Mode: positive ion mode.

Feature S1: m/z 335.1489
50-100%: [303.898 / 317.176 / 335.149 [C18H23O6+ (precursor)]]
20-50%: [157.101 [C12H13+] / 171.117 [C13H15+] / 187.112 [C13H15O+] / 201.127 [C14H17O+] / 215.107 [C14H15O2+] / 229.122 [C15H17O2+] / 243.138 [C16H19O2+] / 257.116 / 271.134 [C17H19O3+] / 271.170 / 275.127 / 289.145 / 289.181 / 299.129 [C18H19O4+] / 299.165 / 317.140]
5-20%: [105.070 [C8H9+] / 107.086 [C8H11+] / 119.085 [C9H11+] / 121.101 [C9H13+] / 131.085 [C10H11+] / 133.102 [C10H13+] / 135.080 [C9H11O+] / 145.101 [C11H13+] / 159.081 [C11H11O+] / 159.117 [C12H15+] / 161.096 [C11H13O+] / 185.132 [C14H17+] / 199.112 [C14H15O+] / 211.112 [C15H15O+] / 215.143 [C15H19O+] / 222.982 / 257.156]
Interpretation: Ion formula C18H23O6+; adduct and structure open. Estimated probability 0.95. RT = 385 s

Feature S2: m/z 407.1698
50-100%: [407.169 [C21H27O8+ (precursor)]]
20-50%: [343.153 [C20H23O5+] / 389.155 / 389.203]
5-20%: [83.049 [C5H7O+] / 93.070 [C7H9+] / 107.086 [C8H11+] / 119.086 [C9H11+] / 123.081 [C8H11O+] / 133.101 [C10H13+] / 145.101 [C11H13+] / 157.101 [C12H13+] / 159.117 [C12H15+] / 171.117 [C13H15+] / 173.096 [C12H13O+] / 177.091 [C11H13O2+] / 183.117 [C14H15+] / 199.112 [C14H15O+] / 203.106 [C13H15O2+] / 229.123 [C15H17O2+] / 241.123 [C16H17O2+] / 255.139 [C17H19O2+] / 269.152 / 283.138 / 283.164 / 297.149 [C19H21O3+] / 301.144 [C18H21O4+] / 315.160 [C19H23O4+] / 325.143 [C20H21O4+] / 325.180 / 329.138 [C19H21O5+] / 343.191 / 361.165 [C20H25O6+] / 371.146 / 371.188 / 375.144 [C20H23O7+]]
Interpretation: C21H27O8+; most likely C21H26O8 as [M+H]+. No structure assigned. Estimated probability 0.82. RT = 385 s

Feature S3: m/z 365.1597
50-100%: [301.144 [C18H21O4+] / 347.186 / 365.159 [C19H25O7+ (precursor)]]
20-50%: [93.070 [C7H9+] / 107.086 [C8H11+] / 109.065 [C7H9O+] / 121.101 [C9H13+] / 135.081 [C9H11O+] / 145.101 [C11H13+] / 157.101 [C12H13+] / 161.096 [C11H13O+] / 171.116 [C13H15+] / 173.132 [C13H17+] / 187.112 [C13H15O+] / 199.112 [C14H15O+] / 213.128 [C15H17O+] / 227.107 [C15H15O2+] / 227.143 [C16H19O+] / 241.123 [C16H17O2+] / 245.117 [C15H17O3+] / 245.154 [C16H21O2+] / 255.139 [C17H19O2+] / 259.133 [C16H19O3+] / 269.116 [C17H17O3+] / 273.148 [C17H21O3+] / 283.137 / 283.170 / 287.128 [C17H19O4+] / 287.159 / 301.180 / 305.139 [C17H21O5+] / 319.154 [C18H23O5+] / 319.190 / 329.139 [C19H21O5+] / 329.175 / 347.149 [C19H23O6+]]
Interpretation: C19H25O7+; most likely C19H24O7 as [M+H]+. No structure assigned. Estimated probability 0.87. RT = 386 s

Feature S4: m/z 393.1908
50-100%: [241.122 [C16H17O2+] / 255.138 [C17H19O2+] / 311.163 [C20H23O3+] / 329.175 [C20H25O4+] / 357.170 [C21H25O5+] / 375.137 / 375.183 / 393.192 [C21H29O7+ (precursor)]]
20-50%: [95.049 [C6H7O+] / 95.086 [C7H11+] / 107.085 [C8H11+] / 119.086 [C9H11+] / 133.101 [C10H13+] / 145.101 [C11H13+] / 157.101 [C12H13+] / 171.117 [C13H15+] / 173.096 [C12H13O+] / 197.132 [C15H17+] / 203.106 [C13H15O2+] / 213.127 [C15H17O+] / 227.108 [C15H15O2+] / 229.123 [C15H17O2+] / 269.120 / 269.152 / 273.148 [C17H21O3+] / 283.169 [C19H23O2+] / 287.128 [C17H19O4+] / 287.164 [C18H23O3+] / 297.149 [C19H21O3+] / 301.144 [C18H21O4+] / 315.129 / 315.159 [C19H23O4+] / 329.138 [C19H21O5+] / 333.134 [C18H21O6+] / 347.149 [C19H23O6+] / 347.186 [C20H27O5+]]
Interpretation: C21H29O7+; most likely C21H28O7 as [M+H]+. No structure assigned. Estimated probability 0.88. RT = 387 s

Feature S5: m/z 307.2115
50-100%: [139.112 [C9H15O+] / 183.138]
20-50%: [89.060 [C4H9O2+] / 121.101 [C9H13+] / 201.148 [C11H21O3+] / 289.202 [C15H29O5+]]
5-20%: [79.054 [C6H7+] / 81.070 [C6H9+] / 83.049 [C5H7O+] / 93.070 [C7H9+] / 95.086 [C7H11+] / 97.065 [C6H9O+] / 97.101 [C7H13+] / 99.044 [C5H7O2+] / 111.117 [C8H15+] / 133.086 [C6H13O3+] / 151.097 [C6H15O4+] / 157.122 [C9H17O2+] / 159.117 [C12H15+] / 201.128 / 229.122 / 243.138 / 261.149 / 289.144]
0-5%: [119.085 / 145.101 [C11H13+] / 171.117 / 173.096 / 173.133 / 187.112 / 201.091 / 215.106 / 245.175 [C13H25O4+] / 247.131 / 271.134 / 275.138]
Interpretation: C15H31O6+; most likely C15H30O6 as [M+H]+. No structure assigned. Likely class: Fatty Acyls. Estimated probability 1.00. RT = 388 s

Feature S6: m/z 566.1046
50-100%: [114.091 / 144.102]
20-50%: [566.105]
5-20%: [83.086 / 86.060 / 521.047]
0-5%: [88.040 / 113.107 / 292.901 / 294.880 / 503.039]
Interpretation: By mass alone: 144.102 C7H14NO2+, 114.091 C6H12NO+, 86.060 C4H8NO+, 83.086 C6H11+. RT = 390 s

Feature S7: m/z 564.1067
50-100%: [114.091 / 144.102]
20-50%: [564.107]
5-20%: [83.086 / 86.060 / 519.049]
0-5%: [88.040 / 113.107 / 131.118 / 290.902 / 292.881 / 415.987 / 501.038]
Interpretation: By mass alone: 144.102 C7H14NO2+, 114.091 C6H12NO+, 86.060 C4H8NO+, 83.086 C6H11+. RT = 390 s

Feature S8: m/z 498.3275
50-100%: [215.128 [C11H19O4+]]
20-50%: [271.229 [C19H29N+•] / 445.186 / 463.196]
5-20%: [81.070 [C6H9+] / 83.049 [C5H7O+] / 85.065 [C5H9O+] / 95.086 [C7H11+] / 107.085 [C8H11+] / 119.086 [C9H11+] / 121.101 [C9H13+] / 123.081 [C8H11O+] / 133.086 [C6H13O3+] / 133.102 [C10H13+] / 135.081 [C9H11O+] / 153.054 [C8H9O3+] / 157.102 [C12H13+] / 159.081 [C11H11O+] / 161.097 [C11H13O+] / 259.155 / 265.123 [C18H17O2+] / 303.180 / 315.126 / 325.144 / 339.160 / 357.171 / 381.168 / 399.180 / 403.177 / 413.158 / 417.190 / 421.187 / 431.169 / 435.261 / 449.182 / 498.326 [C23H48NO10+ (precursor)]]
Interpretation: Ion formula probably C23H48NO10+. This scan alone may not settle the call. Estimated probability 0.75. RT = 391 s

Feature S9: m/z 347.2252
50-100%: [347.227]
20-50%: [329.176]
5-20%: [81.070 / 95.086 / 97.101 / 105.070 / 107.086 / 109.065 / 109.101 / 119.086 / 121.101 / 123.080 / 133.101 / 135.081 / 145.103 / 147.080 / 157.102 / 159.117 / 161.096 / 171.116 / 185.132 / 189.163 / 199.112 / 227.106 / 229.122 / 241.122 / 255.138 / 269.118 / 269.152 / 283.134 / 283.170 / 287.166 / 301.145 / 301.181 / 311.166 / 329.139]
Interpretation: By mass alone: 159.117 C12H15+, 157.102 C12H13+, 135.081 C9H11O+, 133.101 C10H13+, 123.080 C8H11O+, 121.101 C9H13+, 119.086 C9H11+, 109.101 C8H13+, 109.065 C7H9O+, 107.086 C8H11+, 105.070 C8H9+, 97.101 C7H13+, 95.086 C7H11+, 81.070 C6H9+. RT = 391 s

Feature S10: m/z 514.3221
50-100%: [215.128 [C11H19O4+]]
5-20%: [89.060 [C4H9O2+] / 125.096 [C8H13O+] / 133.086 [C6H13O3+] / 259.154 [C13H23O5+] / 303.180 / 479.285 [C23H43O10+]]
0-5%: [97.101 [C7H13+] / 197.117 / 347.206 / 391.233]
Interpretation: C23H48NO11+; most likely C23H44O11 as [M+NH4]+. No structure assigned. Estimated probability 0.88. RT = 396 s.
Possible structures for C23H44O11 [M+NH4]+ (probability): O=C(O)CCCCCCCC(=O)OCCOCCOCCOCCOCCOCCOCCO (in silico) (0.15); O=C(CCCCCCCC(=O)OCCOCCOCCOCCO)OCCOCCOCCO (in silico) (0.07); something else (0.78)

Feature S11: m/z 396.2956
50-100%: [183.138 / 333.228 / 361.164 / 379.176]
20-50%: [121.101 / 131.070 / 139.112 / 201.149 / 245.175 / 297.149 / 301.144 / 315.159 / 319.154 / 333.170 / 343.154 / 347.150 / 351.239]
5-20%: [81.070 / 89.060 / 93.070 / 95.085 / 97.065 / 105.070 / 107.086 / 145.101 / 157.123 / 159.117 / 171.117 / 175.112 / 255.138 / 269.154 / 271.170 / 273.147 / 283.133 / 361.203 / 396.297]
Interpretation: Precursor loses C2H7N to 351.239. By mass alone: 171.117 C13H15+, 159.117 C12H15+, 157.123 C9H17O2+, 145.101 C11H13+, 139.112 C9H15O+, 131.070 C6H11O3+, 121.101 C9H13+, 107.086 C8H11+, 105.070 C8H9+, 97.065 C6H9O+, 95.085 C7H11+, 93.070 C7H9+, 89.060 C4H9O2+, 81.070 C6H9+. RT = 398 s

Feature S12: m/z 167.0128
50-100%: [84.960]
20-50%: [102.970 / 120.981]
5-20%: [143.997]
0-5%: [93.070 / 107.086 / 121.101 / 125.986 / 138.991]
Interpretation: Reads as inorganic or metal-containing ion. Estimated probability 0.80. RT = 403 s

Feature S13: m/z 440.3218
50-100%: [183.138 [C11H19O2+] / 377.254 [C19H37O7+]]
20-50%: [89.060 [C4H9O2+] / 121.101 [C9H13+] / 133.086 [C6H13O3+] / 139.112 [C9H15O+] / 387.183 / 405.152 / 405.197 / 408.210 / 423.202]
5-20%: [81.070 [C6H9+] / 93.070 [C7H9+] / 95.086 [C7H11+] / 119.085 [C9H11+] / 133.101 [C10H13+] / 201.149 [C11H21O3+] / 203.107 [C13H15O2+] / 211.112 [C15H15O+] / 215.107 [C14H15O2+] / 245.176 / 299.165 / 331.154 / 331.193 / 341.175 / 345.134 / 359.150 / 359.186 / 363.144 / 369.170 / 377.159 / 377.197 / 391.136 / 391.177 / 395.266 / 423.158]
Interpretation: Ion formula probably C21H46NO8+. The call may need more than this one scan. Estimated probability 0.69. RT = 405 s

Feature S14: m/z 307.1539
50-100%: [109.101 [C8H13+] / 289.144 [C17H21O4+] / 307.154 [C17H23O5+ (precursor)]]
20-50%: [83.049 [C5H7O+] / 109.065 [C7H9O+] / 119.086 [C9H11+] / 133.101 [C10H13+] / 145.102 [C11H13+] / 151.076 [C9H11O2+] / 159.117 [C12H15+] / 171.117 [C13H15+] / 173.096 [C12H13O+] / 173.132 [C13H17+] / 187.112 [C13H15O+] / 189.127 [C13H17O+] / 201.127 [C14H17O+] / 215.143 [C15H19O+] / 229.123 [C15H17O2+] / 243.138 [C16H19O2+] / 247.133 [C15H19O3+] / 261.149 [C16H21O3+] / 271.136 / 271.167 / 289.180]
5-20%: [95.086 [C7H11+] / 105.070 [C8H9+] / 121.101 [C9H13+] / 123.081 [C8H11O+] / 147.080 [C10H11O+] / 157.101 [C12H13+] / 161.096 [C11H13O+] / 177.091 [C11H13O2+] / 201.091 [C13H13O2+] / 215.107 [C14H15O2+] / 219.138 [C14H19O2+] / 233.117 [C14H17O3+]]
Interpretation: C17H23O5+; most likely C17H22O5 as [M+H]+. No structure assigned. Estimated probability 0.77. RT = 409 s.
Possible structures for C17H22O5 [M+H]+ (probability): Tenulin, CC1CC2OC(=O)C3(C)C2C(OC3(C)O)C2(C)C(=O)C=CC12 (0.09); Arnicolide A, CC(=O)OC1C2C(CC(C)C3C=CC(=O)C31C)OC(=O)C2C (0.04); something else (0.87)

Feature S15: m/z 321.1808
50-100%: [150.055 [C8H8NO2+] / 289.155 [C16H21N2O3+] / 303.160]
20-50%: [95.086 [C7H11+] / 97.065 [C6H9O+] / 122.060 [C7H8NO+] / 133.101 [C10H13+] / 138.091 [C8H12NO+] / 145.101 [C11H13+] / 157.101 [C12H13+] / 159.117 [C12H15+] / 164.071 [C9H10NO2+] / 171.117 [C13H15+] / 173.096 [C12H13O+] / 187.112 [C13H15O+] / 215.144 [C15H19O+] / 243.138 [C16H19O2+] / 257.154 / 261.149 [C16H21O3+] / 272.129 [C16H18NO3+] / 275.128 [C16H19O4+] / 275.164 / 285.149]
5-20%: [105.070 [C8H9+] / 107.086 [C8H11+] / 119.086 [C9H11+] / 121.102 [C9H13+] / 140.107 [C8H14NO+] / 161.096 [C11H13O+] / 197.133 [C15H17+] / 201.127 [C14H17O+] / 215.109 / 229.121 / 229.158 [C16H21O+] / 243.101 [C15H15O3+] / 304.155 [C17H22NO4+]]
Interpretation: Ion formula probably C17H25N2O4+. Estimated probability 0.56. RT = 410 s

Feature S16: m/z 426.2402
50-100%: [408.230 [C23H35ClNO3+]]
5-20%: [103.075 [C5H11O2+] / 139.112 [C9H15O+] / 426.242 [C23H37ClNO4+ (precursor)]]
0-5%: [79.055 / 81.070 / 91.054 / 93.070 / 95.085 / 103.039 [C4H7O3+] / 119.086 / 121.101 / 131.086 / 133.101 / 145.101 / 154.086 / 183.138 [C11H19O2+] / 201.148 / 313.145 / 331.154 / 345.170 / 345.232 / 363.181 / 391.177 / 409.189]
Interpretation: Tentatively CC(=CCC1CCCC2(CCCC2C(C)C=CC(O)C=C(Cl)CCO)N1)C(=O)O or a related isomer (C23H36ClNO4, [M+H]+). Estimated probability 0.51. RT = 412 s.
Possible structures for C23H36ClNO4 [M+H]+ (probability): CC(=CCC1CCCC2(CCCC2C(C)C=CC(O)C=C(Cl)CCO)N1)C(=O)O (0.33); something else (0.67)

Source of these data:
Source given for the study: environmental samples
Instrument: Q Exactive
Material: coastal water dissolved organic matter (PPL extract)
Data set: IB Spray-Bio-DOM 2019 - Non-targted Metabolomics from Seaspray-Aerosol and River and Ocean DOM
